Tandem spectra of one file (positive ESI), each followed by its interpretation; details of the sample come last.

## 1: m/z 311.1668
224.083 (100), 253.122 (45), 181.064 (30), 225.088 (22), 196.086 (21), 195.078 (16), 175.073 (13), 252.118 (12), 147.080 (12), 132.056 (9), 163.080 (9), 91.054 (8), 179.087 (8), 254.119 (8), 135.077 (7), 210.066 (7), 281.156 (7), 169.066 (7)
Ion formula probably C20H23O3+. Eluted at 2.0 min.
Peak assignments: 281.156 C19H21O2+ | 253.122 C17H17O2+ | 181.064 C13H9O+ | 179.087 C14H11+ | 169.066 C12H9O+ | 147.080 C10H11O+ | 91.054 C7H7+

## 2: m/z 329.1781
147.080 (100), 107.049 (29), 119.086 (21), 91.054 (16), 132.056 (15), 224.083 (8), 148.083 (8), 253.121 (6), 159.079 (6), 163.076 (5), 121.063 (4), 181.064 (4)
Ion formula probably C20H25O4+. Eluted at 1.9 min.
Peak assignments: 253.121 C17H17O2+ | 181.064 C13H9O+ | 163.076 C10H11O2+ | 159.079 C11H11O+ | 147.080 C10H11O+ | 121.063 C8H9O+ | 119.086 C9H11+ | 107.049 C7H7O+ | 91.054 C7H7+

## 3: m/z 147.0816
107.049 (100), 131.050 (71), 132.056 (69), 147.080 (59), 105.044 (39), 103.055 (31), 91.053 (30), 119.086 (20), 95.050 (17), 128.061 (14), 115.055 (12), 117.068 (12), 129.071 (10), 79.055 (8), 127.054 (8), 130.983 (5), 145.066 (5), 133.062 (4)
C10H11O+; most likely C10H10O as [M+H]+. No structure assigned. Eluted at 1.9 min.
Peak assignments: 147.080 C10H11O+ precursor | 131.050 C9H7O+ | 129.071 C10H9+ | 119.086 C9H11+ | 115.055 C9H7+ | 107.049 C7H7O+ | 103.055 C8H7+ | 95.050 C6H7O+ | 91.053 C7H7+ | 79.055 C6H7+
Ranked candidates for C10H10O [M+H]+: 4-Phenyl-3-buten-2-one, CC(=O)C=Cc1ccccc1 (19%) | something else (81%)

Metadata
Mass spectrometer: Maxis II HD Bruker q-TOF
Run type: standard
Material: 2-(aminomethyl)-3-(1-hydroxypropyl)phenol
Study: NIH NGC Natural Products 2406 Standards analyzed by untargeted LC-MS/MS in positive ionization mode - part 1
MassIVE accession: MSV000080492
